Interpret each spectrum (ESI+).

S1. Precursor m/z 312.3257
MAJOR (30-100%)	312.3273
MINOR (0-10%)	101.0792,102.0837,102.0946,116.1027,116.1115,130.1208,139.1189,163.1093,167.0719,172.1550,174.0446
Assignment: Ion formula probably C20H42NO+. A better scan would help confirm this. It comes off at 3.3 min. CE 20.

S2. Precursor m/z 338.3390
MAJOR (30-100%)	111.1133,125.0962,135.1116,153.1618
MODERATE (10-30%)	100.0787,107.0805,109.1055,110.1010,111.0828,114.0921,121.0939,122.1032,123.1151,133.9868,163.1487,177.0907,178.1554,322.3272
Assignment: Composition C22H44NO+; not identified further. A better scan would help confirm this. Some main peaks are unassigned, so the spectrum may be mixed. It comes off at 3.3 min. CE 20.

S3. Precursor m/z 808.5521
MAJOR (30-100%)	119.0923,160.1295,163.1072,171.1052,231.2189,287.2009 [C19H27O2+],331.2580,335.2562 [C21H35O3+],335.2834,336.2675,387.2875 [C25H39O3+],387.3152,388.2726,388.3055 [C21H42NO5+],546.3176 [C27H49NO8P+],611.4775,665.5290,666.5185 [C39H73NO5P+ loss of C6H6O4]
Assignment: Probably PE 40:6;O, C45H78NO9P, as [M+H]+. A better scan would help confirm this. It comes off at 3.3 min. CE 20.

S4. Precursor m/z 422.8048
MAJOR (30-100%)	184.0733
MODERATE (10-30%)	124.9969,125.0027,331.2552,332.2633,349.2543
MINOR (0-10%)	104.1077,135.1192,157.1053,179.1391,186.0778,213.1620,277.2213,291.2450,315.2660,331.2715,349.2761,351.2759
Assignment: Likely multiply charged ion. This ion alone may not settle the call. It comes off at 3.3 min. CE 20.

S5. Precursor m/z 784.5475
MAJOR (30-100%)	387.2874 [C25H39O3+],643.5255
MODERATE (10-30%)	163.1041,331.2632 [C22H35O2+],388.2916,784.5525 [precursor]
MINOR (0-10%)	159.1128,175.1495 [C13H19+],289.2174 [C19H29O2+],332.2703,644.5114,644.5379 [C37H75NO5P+ loss of C6H4O4],645.5410
Assignment: Ion formula probably C43H79NO9P+. It comes off at 3.3 min. CE 20.

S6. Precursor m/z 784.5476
MAJOR (30-100%)	387.2888 [C25H39O3+],643.5266 [C41H71O5+ loss of C2H8NO4P],644.5322,784.5494 [precursor]
MODERATE (10-30%)	331.2642 [C22H35O2+],388.2913,645.5340
MINOR (0-10%)	175.1493 [C13H19+],289.2121,332.2635,741.5324
Assignment: Likely formula C43H78NO9P ([M+H]+, ion C43H79NO9P+). It comes off at 3.3 min. CE 20.

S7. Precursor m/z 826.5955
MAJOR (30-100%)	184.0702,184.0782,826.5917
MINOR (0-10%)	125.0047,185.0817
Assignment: Ion formula probably C46H85NO9P+. A better scan would help confirm this. It comes off at 3.3 min. CE 20.

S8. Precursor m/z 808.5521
MAJOR (30-100%)	255.2100 [C19H27+],259.2112,335.2565 [C21H35O3+],387.2767,611.4677,666.5011,667.5512
MODERATE (10-30%)	121.1011,149.1286,184.0746,277.2145 [C18H29O2+],331.2551,331.2788,336.2566,351.2479,612.4702,629.4697,808.5460 [precursor]
Assignment: Ion formula probably C45H79NO9P+. A better scan would help confirm this. It comes off at 3.2 min. CE 20.

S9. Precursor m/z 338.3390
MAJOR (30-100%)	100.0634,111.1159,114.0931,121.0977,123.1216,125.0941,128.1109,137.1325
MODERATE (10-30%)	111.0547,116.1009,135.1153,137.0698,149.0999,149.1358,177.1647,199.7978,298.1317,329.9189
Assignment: Ion formula probably C22H44NO+. Some main peaks are unassigned, so the spectrum may be mixed. It comes off at 3.3 min. CE 20.

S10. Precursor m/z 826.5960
MAJOR (30-100%)	184.0727 [C5H15NO4P+],826.5879 [precursor]
MINOR (0-10%)	185.0718
Assignment: Likely formula C46H84NO9P ([M+H]+, ion C46H85NO9P+). It comes off at 3.3 min. CE 20.

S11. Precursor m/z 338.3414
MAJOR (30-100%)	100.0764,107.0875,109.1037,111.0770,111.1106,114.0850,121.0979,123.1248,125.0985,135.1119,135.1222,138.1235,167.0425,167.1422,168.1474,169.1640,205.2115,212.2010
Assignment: Composition C22H44NO+; not identified further. A better scan would help confirm this. Some main peaks are unassigned, so the spectrum may be mixed. It comes off at 3.3 min. CE 20.

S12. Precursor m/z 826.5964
MAJOR (30-100%)	184.0731 [C5H15NO4P+],826.5979 [precursor]
MINOR (0-10%)	185.0727
Assignment: Likely formula C46H84NO9P ([M+H]+, ion C46H85NO9P+). It comes off at 3.2 min. CE 20.

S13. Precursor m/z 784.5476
MAJOR (30-100%)	387.2859 [C25H39O3+],643.5317 [C41H71O5+ loss of C2H8NO4P],644.5308
MODERATE (10-30%)	331.2574,388.2868,645.5438
MINOR (0-10%)	175.1477 [C13H19+],177.1493 [C9H21O3+],233.1848,282.2762 [C18H36NO+],289.2180 [C19H29O2+],319.2035,332.2676,369.2876,389.2947,594.4564
Assignment: Ion formula probably C43H79NO9P+. It comes off at 3.3 min. CE 20.

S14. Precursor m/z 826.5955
MAJOR (30-100%)	184.0725 [C5H15NO4P+],826.5964 [precursor]
MODERATE (10-30%)	185.0771
MINOR (0-10%)	104.1074 [C5H14NO+]
Assignment: Ion formula probably C46H85NO9P+. It comes off at 3.3 min. CE 20.

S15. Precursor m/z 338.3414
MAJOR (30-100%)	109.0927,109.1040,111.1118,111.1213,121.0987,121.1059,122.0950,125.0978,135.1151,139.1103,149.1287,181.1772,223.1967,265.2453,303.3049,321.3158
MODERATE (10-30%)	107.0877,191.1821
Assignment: Ion formula probably C22H44NO+. Some main peaks are unassigned, so the spectrum may be mixed. It comes off at 3.3 min. CE 20.

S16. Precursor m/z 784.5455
MAJOR (30-100%)	289.2047,331.2644 [C22H35O2+],387.2943,595.4866,643.5093,643.5363,644.5255 [C40H70NO5+ loss of C3H9O4P],784.5449 [precursor]
MODERATE (10-30%)	107.0847 [C8H11+],175.1388,175.1484 [C13H19+],313.2779,374.2959,387.2683,595.4484 [C35H64O5P+ loss of C8H15NO4],595.5103,645.5311
MINOR (0-10%)	388.2926
Assignment: Ion formula probably C43H79NO9P+. A better scan would help confirm this. It comes off at 3.3 min. CE 20.

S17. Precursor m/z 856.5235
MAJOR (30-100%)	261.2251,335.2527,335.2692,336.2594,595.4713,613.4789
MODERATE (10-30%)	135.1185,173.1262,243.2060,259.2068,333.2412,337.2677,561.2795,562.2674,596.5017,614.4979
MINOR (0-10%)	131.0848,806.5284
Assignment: Small ions: 135.1185 C10H15+. It comes off at 3.3 min. CE 20.

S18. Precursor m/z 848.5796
MAJOR (30-100%)	184.0721 [C5H15NO4P+]
MODERATE (10-30%)	848.5734 [precursor]
Assignment: Probably PC 40:7;O, C48H82NO9P, as [M+H]+. A better scan would help confirm this. It comes off at 3.2 min. CE 20.

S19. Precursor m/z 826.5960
MAJOR (30-100%)	184.0728 [C5H15NO4P+],826.5881 [precursor]
MINOR (0-10%)	185.0767
Assignment: Ion formula probably C46H85NO9P+. It comes off at 3.3 min. CE 20.

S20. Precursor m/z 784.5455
MAJOR (30-100%)	387.2848,595.4770,643.4972,643.5323 [C41H71O5+ loss of C2H8NO4P],644.5438,784.5470 [precursor]
MODERATE (10-30%)	109.0927,175.1459,179.1470,291.1760 [C21H23O+],331.2629 [C22H35O2+],388.2859,388.3009,389.2809,596.4803,645.5124 [C40H69O6+ loss of C3H10NO3P],645.7990,741.4887
Assignment: Ion formula probably C43H79NO9P+. It comes off at 3.3 min. CE 20.

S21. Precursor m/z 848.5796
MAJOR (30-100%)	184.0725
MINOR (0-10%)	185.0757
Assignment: Ion formula probably C46H84NNaO9P+. This ion alone may not settle the call. It comes off at 3.3 min. CE 20.

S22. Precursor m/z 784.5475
MAJOR (30-100%)	387.2882 [C25H39O3+],643.5328 [C41H71O5+ loss of C2H8NO4P],644.5316
MODERATE (10-30%)	331.2693,388.2968,784.5367
MINOR (0-10%)	175.1541,213.1472 [C12H21O3+],289.2195 [C19H29O2+],313.2846,332.2726,369.2805,405.3091,644.4737,645.5325,646.5438 [C40H72NO5+ loss of C3H7O4P]
Assignment: Likely formula C43H78NO9P ([M+H]+, ion C43H79NO9P+). It comes off at 3.3 min. CE 20.

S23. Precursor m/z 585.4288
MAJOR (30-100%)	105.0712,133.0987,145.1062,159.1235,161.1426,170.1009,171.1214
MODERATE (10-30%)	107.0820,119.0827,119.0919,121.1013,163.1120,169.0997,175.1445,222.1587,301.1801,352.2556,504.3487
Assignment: Composition C40H57O3+; not identified further. A better scan would help confirm this. Some main peaks are unassigned, so the spectrum may be mixed. It comes off at 3.3 min. CE 20.

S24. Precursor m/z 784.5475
MAJOR (30-100%)	387.2873 [C25H39O3+],643.5266 [C41H71O5+ loss of C2H8NO4P],644.5318
MODERATE (10-30%)	331.2598 [C22H35O2+],388.2752,645.5386,784.5521 [precursor]
MINOR (0-10%)	175.1497 [C13H19+],213.1466 [C12H21O3+],289.2112,374.3006,388.2980,405.2848
Assignment: Likely formula C43H78NO9P ([M+H]+, ion C43H79NO9P+). It comes off at 3.2 min. CE 20.

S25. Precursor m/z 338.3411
MAJOR (30-100%)	107.0860 [C8H11+],109.1001 [C8H13+],111.0775,121.1007,122.1087
MODERATE (10-30%)	111.0843,114.0915 [C6H12NO+],116.9005,123.1134,128.1083 [C7H14NO+],135.1078,135.1176 [C10H15+],139.1105 [C9H15O+ loss of C13H29N],139.1193,149.1311 [C11H17+ loss of C11H27NO],207.2040,255.2527,303.3021 [C22H39+ loss of H2O + NH3]
Assignment: Ion formula probably C22H44NO+. It comes off at 3.3 min. CE 20.

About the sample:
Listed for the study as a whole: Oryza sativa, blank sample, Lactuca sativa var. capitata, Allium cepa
Acquired on: Waters Xevo G2 Q-Tof
Sample metadata: organism: Momordica charantia var. pavel; tissue: leaf, stem; cultivar: Hakujugemu; growth med: soil (promix and vermiculite)
Study: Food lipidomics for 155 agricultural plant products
